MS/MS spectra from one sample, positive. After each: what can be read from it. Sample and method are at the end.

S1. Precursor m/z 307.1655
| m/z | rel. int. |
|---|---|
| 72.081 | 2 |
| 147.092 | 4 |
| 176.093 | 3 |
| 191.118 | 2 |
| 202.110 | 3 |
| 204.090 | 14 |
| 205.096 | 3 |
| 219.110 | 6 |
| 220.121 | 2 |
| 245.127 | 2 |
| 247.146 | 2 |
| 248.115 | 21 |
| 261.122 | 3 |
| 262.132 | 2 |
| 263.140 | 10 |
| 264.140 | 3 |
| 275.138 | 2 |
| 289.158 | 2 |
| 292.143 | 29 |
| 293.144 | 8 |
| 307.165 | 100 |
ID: Tentative composition C16H23N2O4+. This spectrum alone may not be enough to confirm it. tR 49 s.

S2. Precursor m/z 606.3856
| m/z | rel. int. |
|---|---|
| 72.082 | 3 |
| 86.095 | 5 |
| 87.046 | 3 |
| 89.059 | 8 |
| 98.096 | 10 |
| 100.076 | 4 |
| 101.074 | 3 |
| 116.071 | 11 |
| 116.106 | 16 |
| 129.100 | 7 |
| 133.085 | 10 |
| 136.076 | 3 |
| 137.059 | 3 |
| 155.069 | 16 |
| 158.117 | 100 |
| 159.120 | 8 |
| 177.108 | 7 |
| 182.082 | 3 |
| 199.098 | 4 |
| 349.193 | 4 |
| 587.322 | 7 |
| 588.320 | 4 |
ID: Small ions: 158.117 C8H16NO2+, 116.071 C5H10NO2+, 98.096 C6H12N+, 89.059 C4H9O2+. No confident formula. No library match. tR 196 s.

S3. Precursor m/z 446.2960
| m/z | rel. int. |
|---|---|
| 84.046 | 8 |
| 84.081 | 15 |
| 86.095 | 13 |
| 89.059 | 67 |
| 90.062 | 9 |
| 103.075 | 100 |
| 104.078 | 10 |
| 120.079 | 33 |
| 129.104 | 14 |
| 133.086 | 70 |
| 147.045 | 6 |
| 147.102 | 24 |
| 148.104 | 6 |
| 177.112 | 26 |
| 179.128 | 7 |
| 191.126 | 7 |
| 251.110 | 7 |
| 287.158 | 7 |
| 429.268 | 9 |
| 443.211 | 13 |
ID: Small ions: 133.086 C6H13O3+, 103.075 C5H11O2+, 89.059 C4H9O2+. No confident formula. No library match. tR 197 s.

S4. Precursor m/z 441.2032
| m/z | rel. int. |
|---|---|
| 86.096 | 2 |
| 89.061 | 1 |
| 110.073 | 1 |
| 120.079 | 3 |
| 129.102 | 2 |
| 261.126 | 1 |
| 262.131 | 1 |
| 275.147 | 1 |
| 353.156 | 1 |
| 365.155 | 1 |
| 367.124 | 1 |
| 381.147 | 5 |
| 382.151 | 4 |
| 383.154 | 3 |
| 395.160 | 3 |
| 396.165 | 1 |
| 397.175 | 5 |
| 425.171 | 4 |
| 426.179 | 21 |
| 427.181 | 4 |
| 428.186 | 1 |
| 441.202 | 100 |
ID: Mass differences fit C2H6O to 395.160. Small ions: 86.096 C5H12N+. Tentative formulas, best first: C24H29N2O6+ (score 0.24, explains 57%). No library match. tR 197 s.

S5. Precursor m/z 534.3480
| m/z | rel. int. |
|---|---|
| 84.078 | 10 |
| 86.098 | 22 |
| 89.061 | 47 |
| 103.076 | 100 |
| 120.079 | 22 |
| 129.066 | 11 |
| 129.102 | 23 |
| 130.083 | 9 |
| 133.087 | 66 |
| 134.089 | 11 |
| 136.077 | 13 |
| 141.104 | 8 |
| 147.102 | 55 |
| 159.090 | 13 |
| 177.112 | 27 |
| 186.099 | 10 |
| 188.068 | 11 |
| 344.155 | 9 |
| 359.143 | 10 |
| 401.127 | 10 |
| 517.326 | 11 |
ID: Tentative composition C23H52NO12+. This spectrum alone may not be enough to confirm it. tR 210 s.

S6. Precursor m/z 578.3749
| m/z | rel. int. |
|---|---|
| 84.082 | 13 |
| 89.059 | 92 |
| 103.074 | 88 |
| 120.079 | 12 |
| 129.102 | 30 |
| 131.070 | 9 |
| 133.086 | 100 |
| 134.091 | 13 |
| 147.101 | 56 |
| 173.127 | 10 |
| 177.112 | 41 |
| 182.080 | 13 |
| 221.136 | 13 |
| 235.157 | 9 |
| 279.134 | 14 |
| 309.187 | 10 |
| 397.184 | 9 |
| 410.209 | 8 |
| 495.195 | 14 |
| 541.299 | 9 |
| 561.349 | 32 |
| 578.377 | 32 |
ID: Tentatively COCCOCCOCCOCCOCCOCCOCCOCCOCCOCCOCCOCCO (C25H52O13, [M+NH4]+). tR 215 s.
Peak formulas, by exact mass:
  89.059 = C4H9O2+
  103.074 = C5H11O2+
  131.070 = C6H11O3+
  133.086 = C6H13O3+
  147.101 = C7H15O3+
  177.112 = C8H17O4+
  182.080 = C9H12NO3+
  561.349 = C25H53O13+ (NH3 lost)
  578.377 = C25H56NO13+ precursor
Candidates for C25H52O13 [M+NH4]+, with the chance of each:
  0.66 COCCOCCOCCOCCOCCOCCOCCOCCOCCOCCOCCOCCO
  0.34 other

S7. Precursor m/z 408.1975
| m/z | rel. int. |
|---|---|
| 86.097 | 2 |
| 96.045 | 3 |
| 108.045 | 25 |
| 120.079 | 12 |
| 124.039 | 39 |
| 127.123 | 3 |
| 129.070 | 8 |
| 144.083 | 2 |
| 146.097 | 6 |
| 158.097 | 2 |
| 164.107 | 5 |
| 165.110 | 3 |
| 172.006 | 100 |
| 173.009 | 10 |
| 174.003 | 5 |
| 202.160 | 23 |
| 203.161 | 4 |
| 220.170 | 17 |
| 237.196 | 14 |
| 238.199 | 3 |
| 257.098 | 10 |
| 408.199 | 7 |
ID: Likely formula C20H29N3O4S ([M+H]+, ion C20H30N3O4S+). tR 242 s.
Peak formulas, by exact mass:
  108.045 = C6H6NO+
  120.079 = C8H10N+
  124.039 = C6H6NO2+
  129.070 = C10H9+
  146.097 = C10H12N+
  164.107 = C10H14NO+
  172.006 = C6H6NO3S+
  220.170 = C14H22NO+ (C6H8N2O3S lost)
  237.196 = C14H25N2O+ (C6H5NO3S lost)
  257.098 = C16H17OS+ (C4H13N3O3 lost)
Candidates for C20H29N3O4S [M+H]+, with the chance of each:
  0.45 CC(C)CN(CC(O)C(N)Cc1ccccc1)S(=O)(=O)c1ccc(N)c(O)c1
  0.11 CC(C)CN(CC(O)C(N)Cc1ccccc1)S(=O)(=O)c1ccc(O)c(N)c1
  0.04 CC(C)CN(CC(O)C(N)Cc1ccccc1)S(=O)(=O)c1ccc(NO)cc1
  0.40 other

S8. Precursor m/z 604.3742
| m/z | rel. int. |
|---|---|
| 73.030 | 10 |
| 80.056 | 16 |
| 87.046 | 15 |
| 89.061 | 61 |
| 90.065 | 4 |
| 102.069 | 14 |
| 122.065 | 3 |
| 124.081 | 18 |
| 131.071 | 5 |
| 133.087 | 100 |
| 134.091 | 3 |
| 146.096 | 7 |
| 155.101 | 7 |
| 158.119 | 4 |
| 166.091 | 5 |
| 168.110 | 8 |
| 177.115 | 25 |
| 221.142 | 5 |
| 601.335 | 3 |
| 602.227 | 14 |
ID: Small ions: 146.096 C10H12N+, 131.071 C6H11O3+. No confident formula. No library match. tR 248 s.

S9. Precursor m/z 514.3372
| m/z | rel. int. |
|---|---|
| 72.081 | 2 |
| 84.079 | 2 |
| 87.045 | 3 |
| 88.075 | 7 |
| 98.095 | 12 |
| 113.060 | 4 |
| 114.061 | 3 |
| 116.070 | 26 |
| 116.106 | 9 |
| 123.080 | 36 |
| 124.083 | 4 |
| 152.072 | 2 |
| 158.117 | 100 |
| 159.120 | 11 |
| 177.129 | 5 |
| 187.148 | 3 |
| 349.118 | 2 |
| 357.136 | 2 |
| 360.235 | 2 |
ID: Tentative formulas, best first: C27H48NO8+ (score 0.67, explains 66%). If C27H48NO8+: assigned ions: 158.117 C8H16NO2+, 123.080 C8H11O+, 116.106 C6H14NO+, 116.070 C5H10NO2+, 88.075 C4H10NO+. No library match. tR 269 s.

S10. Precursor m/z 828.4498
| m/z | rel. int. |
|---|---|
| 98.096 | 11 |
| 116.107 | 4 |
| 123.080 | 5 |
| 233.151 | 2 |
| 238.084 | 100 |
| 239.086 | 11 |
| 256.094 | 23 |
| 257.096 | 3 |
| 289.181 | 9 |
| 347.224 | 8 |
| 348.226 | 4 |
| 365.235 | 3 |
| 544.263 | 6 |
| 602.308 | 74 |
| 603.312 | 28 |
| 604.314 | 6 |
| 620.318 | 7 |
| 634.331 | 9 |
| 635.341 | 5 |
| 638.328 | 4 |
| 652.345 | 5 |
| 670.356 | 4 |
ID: Small ions: 123.080 C8H11O+, 98.096 C6H12N+. No confident formula. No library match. tR 272 s.

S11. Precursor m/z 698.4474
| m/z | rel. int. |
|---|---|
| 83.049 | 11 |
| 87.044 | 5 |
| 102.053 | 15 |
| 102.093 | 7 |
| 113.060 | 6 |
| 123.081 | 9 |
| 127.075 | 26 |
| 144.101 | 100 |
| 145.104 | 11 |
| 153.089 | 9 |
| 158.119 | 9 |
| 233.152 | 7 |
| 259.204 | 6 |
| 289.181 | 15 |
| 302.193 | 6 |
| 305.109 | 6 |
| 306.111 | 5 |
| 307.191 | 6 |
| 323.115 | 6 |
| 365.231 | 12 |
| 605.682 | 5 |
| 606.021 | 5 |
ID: Tentative composition C37H64NO11+. tR 347 s.
Peak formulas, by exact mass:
  83.049 = C5H7O+
  87.044 = C4H7O2+
  123.081 = C8H11O+
  127.075 = C7H11O2+
  144.101 = C7H14NO2+
  233.152 = C15H21O2+
  259.204 = C18H27O+
  289.181 = C21H23N+•
  306.111 = C19H16NO3+
  307.191 = C18H27O4+
  365.231 = C21H33O5+

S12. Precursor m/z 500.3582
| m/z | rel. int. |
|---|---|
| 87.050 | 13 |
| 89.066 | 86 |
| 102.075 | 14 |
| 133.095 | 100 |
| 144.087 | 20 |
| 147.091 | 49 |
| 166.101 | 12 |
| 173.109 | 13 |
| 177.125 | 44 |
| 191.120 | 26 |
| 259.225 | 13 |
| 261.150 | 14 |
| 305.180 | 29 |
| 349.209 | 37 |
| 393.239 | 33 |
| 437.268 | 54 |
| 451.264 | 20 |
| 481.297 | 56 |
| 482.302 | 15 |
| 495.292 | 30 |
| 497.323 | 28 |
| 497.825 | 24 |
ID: Tentative composition C27H50NO7+. Another ion of the same compound would help confirm this. tR 371 s.

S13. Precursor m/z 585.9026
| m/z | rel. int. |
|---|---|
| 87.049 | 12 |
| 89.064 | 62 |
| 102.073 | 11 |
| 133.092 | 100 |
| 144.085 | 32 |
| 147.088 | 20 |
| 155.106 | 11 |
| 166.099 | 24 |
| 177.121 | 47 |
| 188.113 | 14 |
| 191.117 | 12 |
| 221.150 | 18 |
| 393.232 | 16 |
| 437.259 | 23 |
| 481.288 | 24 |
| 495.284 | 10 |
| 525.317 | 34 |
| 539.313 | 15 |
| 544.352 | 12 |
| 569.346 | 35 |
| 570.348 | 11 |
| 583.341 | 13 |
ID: No confident formula. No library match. tR 372 s.

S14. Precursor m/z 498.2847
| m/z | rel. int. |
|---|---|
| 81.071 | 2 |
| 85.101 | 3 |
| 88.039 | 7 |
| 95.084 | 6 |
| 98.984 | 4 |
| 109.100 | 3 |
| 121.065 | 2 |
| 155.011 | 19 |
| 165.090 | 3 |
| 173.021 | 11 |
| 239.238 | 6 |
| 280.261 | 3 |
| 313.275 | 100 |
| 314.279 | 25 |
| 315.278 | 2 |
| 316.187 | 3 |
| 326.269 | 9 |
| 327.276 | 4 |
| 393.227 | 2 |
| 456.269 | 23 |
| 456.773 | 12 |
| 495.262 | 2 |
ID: The ion is C22H45NO9P+. tR 379 s.

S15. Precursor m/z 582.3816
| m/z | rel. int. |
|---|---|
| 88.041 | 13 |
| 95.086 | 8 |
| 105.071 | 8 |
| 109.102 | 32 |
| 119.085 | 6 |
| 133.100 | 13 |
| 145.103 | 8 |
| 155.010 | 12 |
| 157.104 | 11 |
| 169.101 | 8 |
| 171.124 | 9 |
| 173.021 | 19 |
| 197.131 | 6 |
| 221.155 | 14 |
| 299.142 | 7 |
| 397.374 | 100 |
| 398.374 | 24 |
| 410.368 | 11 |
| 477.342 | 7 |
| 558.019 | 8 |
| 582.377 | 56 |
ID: Small ions: 169.101 C13H13+, 133.100 C10H13+, 119.085 C9H11+, 95.086 C7H11+. No confident formula. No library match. tR 514 s.

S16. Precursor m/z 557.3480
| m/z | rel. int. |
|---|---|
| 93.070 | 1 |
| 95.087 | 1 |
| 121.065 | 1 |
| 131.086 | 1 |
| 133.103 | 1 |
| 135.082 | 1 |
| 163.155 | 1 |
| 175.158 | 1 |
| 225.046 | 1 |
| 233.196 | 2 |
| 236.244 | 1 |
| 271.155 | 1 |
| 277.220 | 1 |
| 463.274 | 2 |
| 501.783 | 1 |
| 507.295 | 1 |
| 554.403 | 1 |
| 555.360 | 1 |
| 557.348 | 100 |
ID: Small ions: 163.155 C6H19N4O+, 131.086 C10H11+, 93.070 C7H9+. No confident formula. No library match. tR 538 s.

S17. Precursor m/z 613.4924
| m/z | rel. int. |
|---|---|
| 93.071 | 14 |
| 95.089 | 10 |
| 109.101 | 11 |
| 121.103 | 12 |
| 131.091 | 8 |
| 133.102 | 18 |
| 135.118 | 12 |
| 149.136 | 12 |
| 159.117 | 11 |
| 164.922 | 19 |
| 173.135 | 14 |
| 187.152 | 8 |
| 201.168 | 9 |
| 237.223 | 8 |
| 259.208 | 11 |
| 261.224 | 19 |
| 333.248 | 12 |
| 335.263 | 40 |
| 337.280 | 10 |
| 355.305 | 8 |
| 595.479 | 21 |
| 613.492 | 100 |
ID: Mass differences fit H2O to 595.479. Small ions: 109.101 C8H13+. No confident formula. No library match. tR 563 s.

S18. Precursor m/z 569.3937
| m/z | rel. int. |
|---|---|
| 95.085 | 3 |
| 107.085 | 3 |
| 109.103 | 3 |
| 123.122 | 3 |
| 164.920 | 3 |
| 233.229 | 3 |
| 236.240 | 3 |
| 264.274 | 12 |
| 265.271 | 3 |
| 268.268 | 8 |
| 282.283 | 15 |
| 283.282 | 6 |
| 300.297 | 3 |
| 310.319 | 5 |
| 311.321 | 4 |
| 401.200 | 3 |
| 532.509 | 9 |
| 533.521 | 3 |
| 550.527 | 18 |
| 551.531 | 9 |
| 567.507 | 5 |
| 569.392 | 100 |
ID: Small ions: 107.085 C8H11+, 95.085 C7H11+. No confident formula. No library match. tR 594 s.

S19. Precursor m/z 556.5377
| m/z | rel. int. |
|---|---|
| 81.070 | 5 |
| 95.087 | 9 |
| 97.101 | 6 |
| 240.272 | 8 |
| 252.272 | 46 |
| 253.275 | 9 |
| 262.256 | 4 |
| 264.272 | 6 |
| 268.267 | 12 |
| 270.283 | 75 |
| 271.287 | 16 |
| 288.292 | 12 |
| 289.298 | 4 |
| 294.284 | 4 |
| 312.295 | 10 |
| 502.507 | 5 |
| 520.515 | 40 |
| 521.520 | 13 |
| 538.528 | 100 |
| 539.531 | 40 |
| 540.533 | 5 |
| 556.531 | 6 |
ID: Mass differences fit 2 H2O to 520.515. Small ions: 97.101 C7H13+, 81.070 C6H9+. No confident formula. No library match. tR 597 s.

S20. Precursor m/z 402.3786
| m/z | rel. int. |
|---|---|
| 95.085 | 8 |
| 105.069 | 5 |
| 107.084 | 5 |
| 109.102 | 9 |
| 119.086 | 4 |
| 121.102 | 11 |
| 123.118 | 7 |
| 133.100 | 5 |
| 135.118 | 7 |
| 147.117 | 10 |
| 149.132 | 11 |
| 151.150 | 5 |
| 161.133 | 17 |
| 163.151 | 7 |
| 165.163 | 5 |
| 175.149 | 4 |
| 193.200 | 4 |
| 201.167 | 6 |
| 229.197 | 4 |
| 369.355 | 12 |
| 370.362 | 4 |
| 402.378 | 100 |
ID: Small ions: 165.163 C12H21+, 149.132 C11H17+, 147.117 C11H15+, 133.100 C10H13+, 119.086 C9H11+, 107.084 C8H11+, 105.069 C8H9+, 95.085 C7H11+. No confident formula. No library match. tR 604 s.

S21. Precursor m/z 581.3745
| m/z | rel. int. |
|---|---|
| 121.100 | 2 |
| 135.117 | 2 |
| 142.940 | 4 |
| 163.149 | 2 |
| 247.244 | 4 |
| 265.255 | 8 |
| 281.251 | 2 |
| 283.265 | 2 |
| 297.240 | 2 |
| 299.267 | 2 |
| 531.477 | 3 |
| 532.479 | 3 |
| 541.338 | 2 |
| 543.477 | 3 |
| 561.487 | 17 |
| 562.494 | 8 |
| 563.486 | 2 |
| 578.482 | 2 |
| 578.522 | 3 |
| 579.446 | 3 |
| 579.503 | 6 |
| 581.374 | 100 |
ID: Small ions: 135.117 C10H15+, 121.100 C9H13+. No confident formula. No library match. tR 610 s.

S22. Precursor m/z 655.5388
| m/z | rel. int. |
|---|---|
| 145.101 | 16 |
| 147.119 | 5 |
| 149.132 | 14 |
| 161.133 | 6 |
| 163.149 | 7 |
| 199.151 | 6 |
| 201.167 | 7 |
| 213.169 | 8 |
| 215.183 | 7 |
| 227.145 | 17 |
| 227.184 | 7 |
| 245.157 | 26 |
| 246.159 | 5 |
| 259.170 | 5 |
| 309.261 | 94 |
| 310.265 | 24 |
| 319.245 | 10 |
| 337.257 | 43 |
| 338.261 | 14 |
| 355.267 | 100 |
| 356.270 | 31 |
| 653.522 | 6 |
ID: Small ions: 149.132 C11H17+, 145.101 C11H13+. No confident formula. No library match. tR 632 s.

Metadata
Sample origin: Homo sapiens
MS platform: maXis
Preparation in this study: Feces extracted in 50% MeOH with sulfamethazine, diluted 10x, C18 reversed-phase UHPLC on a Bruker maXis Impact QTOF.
Treatment: with buffer
Material: feces
Clinical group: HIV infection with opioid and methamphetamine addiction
Method: C18 RP-UHPLC, Bruker maXis Impact
Extract: 50% methanol
Study: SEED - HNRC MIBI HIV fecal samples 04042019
